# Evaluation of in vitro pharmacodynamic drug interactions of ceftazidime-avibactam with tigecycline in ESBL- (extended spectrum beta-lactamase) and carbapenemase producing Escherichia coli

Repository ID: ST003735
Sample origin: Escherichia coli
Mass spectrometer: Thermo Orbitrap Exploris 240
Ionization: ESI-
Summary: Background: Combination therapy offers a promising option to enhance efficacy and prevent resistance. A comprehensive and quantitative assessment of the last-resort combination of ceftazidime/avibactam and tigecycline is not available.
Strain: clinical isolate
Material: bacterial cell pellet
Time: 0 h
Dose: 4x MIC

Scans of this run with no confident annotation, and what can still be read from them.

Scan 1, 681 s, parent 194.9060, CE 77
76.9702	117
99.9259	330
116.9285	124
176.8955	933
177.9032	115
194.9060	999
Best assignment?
Reads as inorganic or metal-containing ion. Confidence 0.80.

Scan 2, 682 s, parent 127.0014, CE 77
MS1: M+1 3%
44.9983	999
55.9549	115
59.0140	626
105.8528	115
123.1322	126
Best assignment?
Reads as salt cluster ion (C3H4O4Na-). This scan alone may not settle the call. Confidence 0.95.

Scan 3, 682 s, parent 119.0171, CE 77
59.9675	92
60.9752	159	CHOS- loss of C3H6O
60.9884	71
76.9701	728	CHO2S- loss of C3H6
101.0069	93	C4H5OS- loss of H2O
119.0172	999	C4H7O2S- (precursor)
What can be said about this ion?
Best ion formula, uncertain: C4H7O2S-. Confidence 0.51.

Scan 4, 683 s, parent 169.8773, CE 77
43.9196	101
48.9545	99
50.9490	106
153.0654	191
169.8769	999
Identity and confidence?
Reads as inorganic or metal-containing ion. Confidence 0.65.

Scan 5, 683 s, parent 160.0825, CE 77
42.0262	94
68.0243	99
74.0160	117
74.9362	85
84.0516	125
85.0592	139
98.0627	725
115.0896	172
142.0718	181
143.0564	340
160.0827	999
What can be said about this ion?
Losses from the precursor: NH3 to 143.0564, H2O to 142.0718. Formula: undetermined. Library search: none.

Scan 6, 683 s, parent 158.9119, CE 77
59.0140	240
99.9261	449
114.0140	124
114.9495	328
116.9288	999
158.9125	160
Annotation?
Reads as inorganic or metal-containing ion. Confidence 0.80. The spectrum may be mixed.

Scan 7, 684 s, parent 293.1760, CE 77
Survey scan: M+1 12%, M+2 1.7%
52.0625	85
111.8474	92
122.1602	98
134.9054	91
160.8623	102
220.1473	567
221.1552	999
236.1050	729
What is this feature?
Tentative formulas, best first: C17H25O4- (63% of fragment height). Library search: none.

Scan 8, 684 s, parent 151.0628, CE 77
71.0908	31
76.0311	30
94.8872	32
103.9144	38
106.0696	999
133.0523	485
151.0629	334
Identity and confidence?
Best ion formula, uncertain: C6H7N4O-. This scan alone may not settle the call. Much of the strong signal is not assigned to this ion.
